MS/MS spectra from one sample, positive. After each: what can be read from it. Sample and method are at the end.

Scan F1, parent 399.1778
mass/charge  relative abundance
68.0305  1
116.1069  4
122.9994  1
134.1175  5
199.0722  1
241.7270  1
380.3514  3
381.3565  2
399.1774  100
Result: Best ion formula, uncertain: C21H28NaO6+. Another ion of the same compound would help confirm this. It comes off at 4.8 min. CE 23.

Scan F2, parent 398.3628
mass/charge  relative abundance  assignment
116.1070  47  C6H14NO+
123.9361  6
134.1174  61  C6H16NO2+
162.0707  6
201.8707  6
228.9659  9
311.8680  6
323.2950  9  C21H39O2+ loss of C3H9NO
380.3522  59  C24H46NO2+ loss of H2O
398.3631  100  precursor
Result: A weak lead: FA 18:1 amide of diisopropanolamine, C24H47NO3, [M+H]+. It comes off at 4.8 min. CE 23.

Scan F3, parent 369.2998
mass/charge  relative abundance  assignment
57.0699  12  C4H9+
67.0543  1  C5H7+
81.0698  8  C6H9+
99.0805  3  C6H11O+
109.1012  5  C8H13+
127.1118  26  C8H15O+
225.1849  2  C14H25O2+ loss of C8H16O2
324.3266  3
327.0779  4
369.3000  100  precursor
Result: Best ion formula, uncertain: C22H41O4+. It comes off at 4.8 min. CE 23.

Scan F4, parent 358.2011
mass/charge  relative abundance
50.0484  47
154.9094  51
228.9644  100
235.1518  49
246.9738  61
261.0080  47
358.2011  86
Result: Best ion formula, uncertain: C21H28NO4+. This scan alone may not settle the call. It comes off at 4.9 min. CE 23.

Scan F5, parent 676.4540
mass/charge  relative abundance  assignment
184.0733  100  C5H15NO4P+
676.4541  33  precursor
Result: Best ion formula, uncertain: C35H67NO9P+. It comes off at 4.9 min. CE 23.

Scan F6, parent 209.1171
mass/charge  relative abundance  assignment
135.0804  72  C9H11O+ loss of C3H6O2
209.1172  100  precursor
Result: Ion C12H17O3+, likely [M+H]+ of C12H16O3; structure open. It comes off at 4.9 min. CE 23.
Structure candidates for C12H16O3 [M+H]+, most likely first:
ethyl 2-(4-methoxyphenyl)propanoate, CCOC(=O)C(C)c1ccc(OC)cc1 10%
not listed 90%

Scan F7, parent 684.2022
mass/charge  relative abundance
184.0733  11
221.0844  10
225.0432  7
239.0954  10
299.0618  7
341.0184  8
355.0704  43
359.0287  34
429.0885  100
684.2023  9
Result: Likely siloxane background ion. It comes off at 4.9 min. CE 23.

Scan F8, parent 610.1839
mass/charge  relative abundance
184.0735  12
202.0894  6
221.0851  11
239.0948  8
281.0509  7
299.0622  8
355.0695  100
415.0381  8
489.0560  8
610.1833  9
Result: Likely siloxane background ion. It comes off at 4.9 min. CE 23.

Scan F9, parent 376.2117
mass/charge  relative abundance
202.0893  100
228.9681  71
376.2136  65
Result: Best ion formula, uncertain: C21H30NO5+. This scan alone may not settle the call. It comes off at 4.9 min. CE 23.

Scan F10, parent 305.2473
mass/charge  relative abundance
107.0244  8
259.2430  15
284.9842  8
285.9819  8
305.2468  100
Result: Ion C20H33O2+, likely [M+H]+ of C20H32O2; structure open. It comes off at 4.9 min. CE 23.

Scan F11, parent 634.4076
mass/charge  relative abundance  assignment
88.9783  6
184.0733  100  C5H15NO4P+
186.2343  5
228.2714  5
302.0544  4
341.9442  5
403.9608  6
444.3045  4
493.3880  10  C30H53O5+ loss of C2H8NO4P
634.4066  45  precursor
Result: Best ion formula, uncertain: C32H61NO9P+. Likely class: Glycerophospholipids. It comes off at 4.9 min. CE 23.

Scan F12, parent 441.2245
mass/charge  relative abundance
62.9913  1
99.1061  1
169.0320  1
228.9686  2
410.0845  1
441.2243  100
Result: Best ion formula, uncertain: C24H34NaO6+. Another ion of the same compound would help confirm this. It comes off at 5.0 min. CE 23.

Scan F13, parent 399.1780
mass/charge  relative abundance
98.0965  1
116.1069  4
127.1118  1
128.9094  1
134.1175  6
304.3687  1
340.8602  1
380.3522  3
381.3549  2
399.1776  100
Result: No confident formula. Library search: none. It comes off at 5.0 min. CE 23.

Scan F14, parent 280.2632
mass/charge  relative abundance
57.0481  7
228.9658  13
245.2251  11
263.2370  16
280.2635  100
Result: The ion is C18H34NO+. It comes off at 5.0 min. CE 23.

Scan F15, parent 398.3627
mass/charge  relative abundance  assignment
56.9217  4
79.0375  4
116.1070  50  C6H14NO+
134.1176  47  C6H16NO2+
176.1698  4
194.0833  5
228.9676  7
323.2942  6  C21H39O2+ loss of C3H9NO
380.3522  49  C24H46NO2+ loss of H2O
398.3634  100  precursor
Result: A weak lead: FA 18:1 amide of diisopropanolamine, C24H47NO3, [M+H]+. It comes off at 5.0 min. CE 23.

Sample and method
Organism: Homo sapiens
Acquired on: Thermo Orbitrap Exploris 240
Time: 72 hours post infection
Strain: HFF-hTERT fibroblasts
Material: cultured fibroblast cells
Treatment: HCMV infection (TB40/E-GFP)
This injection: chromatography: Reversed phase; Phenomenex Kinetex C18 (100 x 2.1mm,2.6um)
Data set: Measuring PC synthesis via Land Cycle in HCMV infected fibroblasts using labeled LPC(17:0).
